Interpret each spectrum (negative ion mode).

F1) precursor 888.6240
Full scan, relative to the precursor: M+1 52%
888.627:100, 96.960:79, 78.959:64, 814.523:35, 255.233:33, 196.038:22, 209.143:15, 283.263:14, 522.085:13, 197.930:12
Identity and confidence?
Tentative composition C48H90NO11S-. This scan alone may not settle the call. Retention time: 933 s. CE 40.

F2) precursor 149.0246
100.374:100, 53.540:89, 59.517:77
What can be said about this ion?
Tentative composition C8H5O3-. May be an in-source fragment. Retention time: 934 s. CE 40.

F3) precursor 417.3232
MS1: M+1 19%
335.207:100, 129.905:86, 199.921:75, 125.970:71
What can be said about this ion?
Tentative composition C23H45O6-. This scan alone may not settle the call. Some main peaks are unassigned, so the spectrum may be mixed. Retention time: 934 s. CE 40.

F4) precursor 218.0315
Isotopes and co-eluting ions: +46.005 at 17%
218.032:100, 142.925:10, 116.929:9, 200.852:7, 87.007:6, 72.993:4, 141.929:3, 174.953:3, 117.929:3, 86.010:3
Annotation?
Likely inorganic or metal-containing ion. Confidence 0.80. Retention time: 935 s. CE 40.

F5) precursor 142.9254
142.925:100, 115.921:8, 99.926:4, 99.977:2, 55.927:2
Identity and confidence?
Tentative composition C3BrN2-. This scan alone may not settle the call. Retention time: 936 s. CE 40.

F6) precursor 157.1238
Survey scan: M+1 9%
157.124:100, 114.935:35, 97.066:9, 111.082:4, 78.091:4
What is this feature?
Ion formula C9H17O2-; adduct and structure open. Retention time: 936 s. CE 40.

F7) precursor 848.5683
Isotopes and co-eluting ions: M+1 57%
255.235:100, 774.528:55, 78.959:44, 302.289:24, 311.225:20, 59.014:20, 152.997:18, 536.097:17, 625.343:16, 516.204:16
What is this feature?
Likely formula C42H80NO10P ([M+CH3COO]-, ion C44H83NO12P-). Likely class: Glycerophospholipids. Confidence 0.73. Retention time: 937 s. CE 40.
Fragment ions: 59.014: C2H3O2-; 78.959: O3P-; 152.997: C3H6O5P-; 255.235: C16H31O2-

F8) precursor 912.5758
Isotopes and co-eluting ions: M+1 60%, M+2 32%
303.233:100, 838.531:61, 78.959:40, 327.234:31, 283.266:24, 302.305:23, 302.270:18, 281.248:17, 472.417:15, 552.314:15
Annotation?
Probably PC 42:10, C50H80NO8P, as [M+CH3COO]-. This scan alone may not settle the call. Confidence 0.76. Retention time: 938 s. CE 40.
Fragment ions: 78.959: O3P-; 281.248: C18H33O2-; 303.233: C20H31O2-; 327.234: C22H31O2-; 472.417: C31H54NO2-

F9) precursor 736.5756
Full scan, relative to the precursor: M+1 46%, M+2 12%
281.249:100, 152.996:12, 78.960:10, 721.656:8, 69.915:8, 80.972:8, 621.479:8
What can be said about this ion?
Tentative composition C43H78NO8-. Retention time: 939 s. CE 40.
Fragment ions: 281.249: C18H33O2-

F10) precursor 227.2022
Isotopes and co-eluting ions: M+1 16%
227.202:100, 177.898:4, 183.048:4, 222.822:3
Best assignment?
Ion formula C14H27O2-; adduct and structure open. Retention time: 940 s. CE 40.

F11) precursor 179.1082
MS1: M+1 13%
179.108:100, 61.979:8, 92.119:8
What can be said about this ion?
Tentative composition C11H15O2-. This scan alone may not settle the call. Retention time: 940 s. CE 40.

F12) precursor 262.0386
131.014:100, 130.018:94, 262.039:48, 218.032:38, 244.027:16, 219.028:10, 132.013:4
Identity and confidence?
Likely metal adduct ion. Confidence 0.60. Retention time: 941 s. CE 40.

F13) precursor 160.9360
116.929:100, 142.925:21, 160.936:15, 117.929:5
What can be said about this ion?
Likely inorganic or metal-containing ion. Confidence 0.80. Retention time: 942 s. CE 40.

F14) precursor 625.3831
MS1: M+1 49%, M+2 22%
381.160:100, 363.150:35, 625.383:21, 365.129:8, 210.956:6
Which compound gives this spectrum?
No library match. Formula candidates: C31H61O8S2- 0.87. If right, neutral C31H62O8S2, [M-H]-. Assuming C31H61O8S2-: fragments: 381.160 C16H29O8S-, 365.129 C15H25O8S-, 363.150 C16H27O7S-, 210.956 C4H3O8S-. Retention time: 942 s. CE 40.

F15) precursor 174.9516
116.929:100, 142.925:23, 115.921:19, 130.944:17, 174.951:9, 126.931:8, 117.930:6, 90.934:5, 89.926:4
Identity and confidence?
Likely inorganic or metal-containing ion. Confidence 0.80. The spectrum may be mixed. Retention time: 944 s. CE 40.

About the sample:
Organism or sample type: Mus musculus
Mass spectrometer: Thermo Q Exactive HF hybrid Orbitrap
Preparation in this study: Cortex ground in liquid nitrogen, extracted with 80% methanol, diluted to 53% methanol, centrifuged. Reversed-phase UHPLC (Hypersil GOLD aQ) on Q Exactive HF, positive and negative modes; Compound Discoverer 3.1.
Strain: FVB129 (wild-type control for FMR1)
Genotype: wild type
Material: anterior cingulate cortex
Sample: sample source: Anterior Cingulate Cortex; chromatography: Reversed phase; Thermo Hypersil GOLD aQ (100 x 2.1mm,1.9um)
Title: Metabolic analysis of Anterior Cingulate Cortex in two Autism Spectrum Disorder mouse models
